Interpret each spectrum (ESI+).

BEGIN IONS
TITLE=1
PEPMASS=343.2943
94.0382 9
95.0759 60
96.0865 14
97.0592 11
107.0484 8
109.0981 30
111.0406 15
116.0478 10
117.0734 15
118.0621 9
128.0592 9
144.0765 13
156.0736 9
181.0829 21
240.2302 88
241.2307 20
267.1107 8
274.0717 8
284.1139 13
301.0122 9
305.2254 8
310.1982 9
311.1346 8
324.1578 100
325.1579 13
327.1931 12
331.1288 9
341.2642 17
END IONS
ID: Ion formula probably C19H39N2O3+. Some main peaks are unassigned, so the spectrum may be mixed. Retention time: 16.0 min.

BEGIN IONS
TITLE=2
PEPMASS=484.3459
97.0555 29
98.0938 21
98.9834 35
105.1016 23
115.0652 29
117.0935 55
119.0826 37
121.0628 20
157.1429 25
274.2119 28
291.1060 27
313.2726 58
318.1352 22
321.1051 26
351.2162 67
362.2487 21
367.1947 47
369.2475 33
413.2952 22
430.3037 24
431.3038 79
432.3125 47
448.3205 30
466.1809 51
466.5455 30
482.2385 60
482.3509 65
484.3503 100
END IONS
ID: Precursor loses 2 H2O to 448.3205. Low-mass fragments fit 105.1016 C4H13N2O+. Retention time: 16.0 min.

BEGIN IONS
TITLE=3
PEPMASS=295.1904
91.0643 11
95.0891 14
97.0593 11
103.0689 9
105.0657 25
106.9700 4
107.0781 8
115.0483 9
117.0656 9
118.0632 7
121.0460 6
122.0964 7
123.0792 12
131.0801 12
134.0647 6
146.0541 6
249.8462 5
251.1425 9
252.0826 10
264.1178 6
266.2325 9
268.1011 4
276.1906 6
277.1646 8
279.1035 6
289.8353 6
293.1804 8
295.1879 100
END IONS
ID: Low-mass fragments fit 122.0964 C8H12N+. Retention time: 16.0 min.

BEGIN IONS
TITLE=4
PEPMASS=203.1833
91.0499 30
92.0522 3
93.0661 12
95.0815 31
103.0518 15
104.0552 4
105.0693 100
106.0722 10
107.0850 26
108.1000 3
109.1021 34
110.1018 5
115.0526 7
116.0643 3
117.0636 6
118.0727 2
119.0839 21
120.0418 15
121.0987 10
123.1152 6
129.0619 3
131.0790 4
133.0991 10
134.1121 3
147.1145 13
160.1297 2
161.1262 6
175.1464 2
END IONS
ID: Not annotated. Retention time: 16.0 min.

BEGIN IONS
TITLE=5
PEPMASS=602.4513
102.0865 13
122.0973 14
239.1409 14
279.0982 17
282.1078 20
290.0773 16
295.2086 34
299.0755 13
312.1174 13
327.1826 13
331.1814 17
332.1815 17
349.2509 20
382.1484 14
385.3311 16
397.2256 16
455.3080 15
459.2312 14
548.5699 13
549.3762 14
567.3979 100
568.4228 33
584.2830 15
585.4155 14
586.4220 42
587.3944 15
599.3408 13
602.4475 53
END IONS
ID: Low-mass fragments fit 122.0973 C8H12N+. Retention time: 16.1 min.

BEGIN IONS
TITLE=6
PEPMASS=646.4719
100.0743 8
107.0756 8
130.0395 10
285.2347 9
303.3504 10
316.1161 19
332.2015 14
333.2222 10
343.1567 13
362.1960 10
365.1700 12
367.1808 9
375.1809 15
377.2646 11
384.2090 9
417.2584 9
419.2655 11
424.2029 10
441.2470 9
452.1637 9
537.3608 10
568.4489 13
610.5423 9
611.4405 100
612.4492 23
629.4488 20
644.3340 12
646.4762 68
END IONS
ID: Tentative formulas, best first: C37H64N3O6+, score 0.09. Retention time: 16.2 min.

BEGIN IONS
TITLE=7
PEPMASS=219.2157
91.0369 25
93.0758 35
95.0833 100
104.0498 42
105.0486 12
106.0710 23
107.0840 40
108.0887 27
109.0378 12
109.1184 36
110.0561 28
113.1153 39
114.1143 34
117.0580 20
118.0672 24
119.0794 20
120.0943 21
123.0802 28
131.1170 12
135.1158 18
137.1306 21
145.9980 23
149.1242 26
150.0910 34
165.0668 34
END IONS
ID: No confident match or formula. Retention time: 16.2 min.

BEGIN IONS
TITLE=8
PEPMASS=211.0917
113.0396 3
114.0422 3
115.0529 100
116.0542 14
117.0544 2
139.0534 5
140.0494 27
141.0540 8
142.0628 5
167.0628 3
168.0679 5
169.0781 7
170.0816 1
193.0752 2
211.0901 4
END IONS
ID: Tentative formulas, best first: C10H15N2OS+, score 0.13. Retention time: 16.2 min.

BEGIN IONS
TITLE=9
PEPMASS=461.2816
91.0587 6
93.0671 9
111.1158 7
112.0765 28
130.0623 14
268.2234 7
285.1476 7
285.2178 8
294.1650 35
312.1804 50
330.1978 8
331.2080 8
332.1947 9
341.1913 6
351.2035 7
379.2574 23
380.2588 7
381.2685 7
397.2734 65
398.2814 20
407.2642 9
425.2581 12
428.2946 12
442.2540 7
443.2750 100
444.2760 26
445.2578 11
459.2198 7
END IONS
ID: Tentative formulas, best first: C26H41N2O3S+, score 0.17. Precursor loses 2 H2O to 425.2581. Low-mass fragments fit 111.1158 C8H15+. Retention time: 16.2 min.

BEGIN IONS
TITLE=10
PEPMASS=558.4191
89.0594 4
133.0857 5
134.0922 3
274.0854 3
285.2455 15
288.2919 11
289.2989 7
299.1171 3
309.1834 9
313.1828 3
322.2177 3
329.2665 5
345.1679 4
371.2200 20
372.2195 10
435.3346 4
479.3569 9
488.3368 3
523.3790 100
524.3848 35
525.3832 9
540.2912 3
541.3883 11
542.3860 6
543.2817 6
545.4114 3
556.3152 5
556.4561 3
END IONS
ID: Precursor loses NH3 to 541.3883, H2O + NH3 to 523.3790. Retention time: 16.3 min.

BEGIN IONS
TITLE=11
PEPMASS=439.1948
101.0530 3
105.0740 3
118.0645 2
122.0571 2
185.0661 3
200.1637 2
260.0640 1
262.1358 2
274.1071 2
280.1422 100 C17H18N3O+
281.1424 19
282.1557 2
283.0801 1
296.1557 2
304.2117 2
308.1337 32
309.1301 5
314.1898 3
337.2337 2
369.3055 1
385.3100 3
387.2581 1
404.2265 2
405.3230 2
420.2055 2
421.2788 2
436.4045 2
437.3097 3
END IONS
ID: Likely formula C23H26N4O5 ([M+H]+, ion C23H27N4O5+). Class: Carboxylic acids and derivatives. Retention time: 16.3 min.

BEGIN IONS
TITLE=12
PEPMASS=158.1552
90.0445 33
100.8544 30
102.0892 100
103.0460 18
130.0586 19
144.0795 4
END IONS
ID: Ion formula C9H20NO+; adduct and structure open. This scan alone may not settle the call. Some main peaks are unassigned, so the spectrum may be mixed. Retention time: 16.3 min.

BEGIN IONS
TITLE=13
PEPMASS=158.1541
48.3583 3
101.6312 6
102.0907 100 C5H12NO+ (loss of C4H8)
107.3384 6
112.5631 5
115.0492 29
END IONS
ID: Likely formula C9H19NO ([M+H]+, ion C9H20NO+). This scan alone may not settle the call. Retention time: 16.3 min.
Structure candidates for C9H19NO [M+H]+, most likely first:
- 5% N-(2-methylpropyl)pentanamide, CCCCC(=O)NCC(C)C
- 3% N,N-dibutylformamide, CCCCN(C=O)CCCC
- 3% 3-methyl-N-(2-methylpropyl)butanamide, CC(C)CNC(=O)CC(C)C
- 89% none of these

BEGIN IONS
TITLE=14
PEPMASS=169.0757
89.0283 24
93.0629 7
115.0543 100 C9H7+ (loss of C2H2N2)
116.0775 39
122.0523 22
END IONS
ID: Ion formula probably C11H9N2+. Retention time: 16.4 min.
Structure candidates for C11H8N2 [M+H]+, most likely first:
- 37% Norharman, c1ccc2c(c1)[nH]c1cnccc12
- 63% none of these

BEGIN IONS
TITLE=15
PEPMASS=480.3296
91.0495 3
95.0824 2
105.0655 9
106.0510 8 C3H8NO3+
107.0836 3
119.0770 6
127.0710 2
145.0997 4
265.1454 3
281.2205 4
282.1616 3
284.1468 2
286.1487 3
296.1668 3
308.1681 4
321.2477 6
322.2420 2
339.2649 27 C24H35O+
340.2731 12
346.1436 3
412.2784 3
444.0450 3
444.3123 100 C27H42NO4+ (loss of 2 H2O)
445.3108 22
446.3028 7
462.3207 13 C27H44NO5+ (loss of H2O)
464.2867 3
478.3590 2
END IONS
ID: Likely Ser-DCA, CC(CCC(=O)NC(CO)C(=O)O)C1CCC2C3CCC4CC(O)CCC4(C)C3CC(O)C12C or a close isomer (C27H45NO6, [M+H]+). Class: Steroids and steroid derivatives. This scan alone may not settle the call. Retention time: 16.4 min.
Structure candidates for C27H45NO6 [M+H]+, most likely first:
- 15% Ser-DCA, CC(CCC(=O)NC(CO)C(=O)O)C1CCC2C3CCC4CC(O)CCC4(C)C3CC(O)C12C
- 85% none of these

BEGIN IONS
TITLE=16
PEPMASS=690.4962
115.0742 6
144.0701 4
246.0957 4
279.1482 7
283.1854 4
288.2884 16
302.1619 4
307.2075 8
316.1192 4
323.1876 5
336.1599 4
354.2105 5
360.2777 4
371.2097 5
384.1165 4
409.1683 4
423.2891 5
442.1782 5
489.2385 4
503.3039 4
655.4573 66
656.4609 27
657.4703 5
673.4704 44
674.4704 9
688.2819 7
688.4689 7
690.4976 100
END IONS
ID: Tentative formulas, best first: C40H68NO8+, score 0.41. Precursor loses NH3 to 673.4704, H2O + NH3 to 655.4573. Retention time: 16.4 min.

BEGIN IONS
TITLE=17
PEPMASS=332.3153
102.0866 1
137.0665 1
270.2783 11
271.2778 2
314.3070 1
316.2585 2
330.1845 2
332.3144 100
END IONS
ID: Tentative formulas, best first: C19H42NO3+, score 0.68. The first would be C19H41NO3 as [M+H]+. If C19H42NO3+: assigned ions: 314.3070 C19H40NO2+, 270.2783 C17H36NO+. Retention time: 16.5 min.

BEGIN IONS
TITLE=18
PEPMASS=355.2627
91.0506 4
93.0637 2
95.0815 3
103.0537 1 C8H7+
105.0687 15 C8H9+
106.0724 1
107.0856 6 C8H11+
108.0862 1
109.0996 2 C8H13+
117.0689 3 C9H9+
119.0854 6 C9H11+
121.0984 1
129.0656 2
131.0838 3 C10H11+
133.0981 3
143.0835 1 C11H11+
145.0983 3
147.1137 1
159.1175 1 C12H15+
259.1664 2 C17H23O2+ (loss of C7H12)
261.1836 3 C17H25O2+ (loss of C7H10)
273.1815 1 C18H25O2+ (loss of C6H10)
299.2017 1 C20H27O2+ (loss of C4H8)
301.2230 1
313.2106 1
319.2390 3 C24H31+ (loss of 2 H2O)
337.2525 3 C24H33O+ (loss of H2O)
355.2628 100 precursor
END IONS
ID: Ion formula probably C24H35O2+. Retention time: 16.5 min.

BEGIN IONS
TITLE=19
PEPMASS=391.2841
91.0497 4
95.0840 1
103.0497 1
105.0698 11 C8H9+
106.0694 1
107.0840 7 C8H11+
117.0662 3
119.0847 5 C9H11+
121.0996 1
131.0847 2
133.0983 3
142.0735 1
143.0859 1
273.1833 1
309.2530 2
313.2147 1
319.2374 3
335.2354 2
337.2511 7 C24H33O+ (loss of 3 H2O)
338.2540 2
353.2469 2
355.2622 100 C24H35O2+ (loss of 2 H2O)
356.2646 24
357.2717 3
371.2557 5
372.2575 2
373.2709 9 C24H37O3+ (loss of H2O)
374.2818 4
END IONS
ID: Likely cholic acid, CC(CCC(=O)O)C1CCC2C3C(O)CC4CC(O)CCC4(C)C3CC(O)C12C or a close isomer (C24H40O5, [M+H-H2O]+). Class: Steroids and steroid derivatives. Retention time: 16.5 min.
Structure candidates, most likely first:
- 30% Apocholic acid, CC(CCC(=O)O)C1CCC2=C3CCC4CC(O)CCC4(C)C3CC(O)C21C as [M+H]+
- 17% cholic acid, CC(CCC(=O)O)C1CCC2C3C(O)CC4CC(O)CCC4(C)C3CC(O)C12C as [M+H-H2O]+
- 8% 3a,7k-chenodeoxy-cholic-acid, CC(CCC(=O)O)C1CCC2C3C(=O)CC4CC(O)CCC4(C)C3CCC12C as [M+H]+
- 6% 3beta-Hydroxy-11-oxo-5beta-cholan-24-oic Acid, CC(CCC(=O)O)C1CCC2C3CCC4CC(O)CCC4(C)C3C(=O)CC12C as [M+H]+
- 39% none of these

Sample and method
Species: Bacteria (unidentified marine isolate)
MS platform: micrOTOF-Q II
Method: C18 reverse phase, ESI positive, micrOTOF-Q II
Material: bacterial culture extract
Insecticidal activity class: C
Medium: A1 liquid medium
Extract: ethyl acetate
Data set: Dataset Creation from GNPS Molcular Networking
Tags: Marine, Bacteria
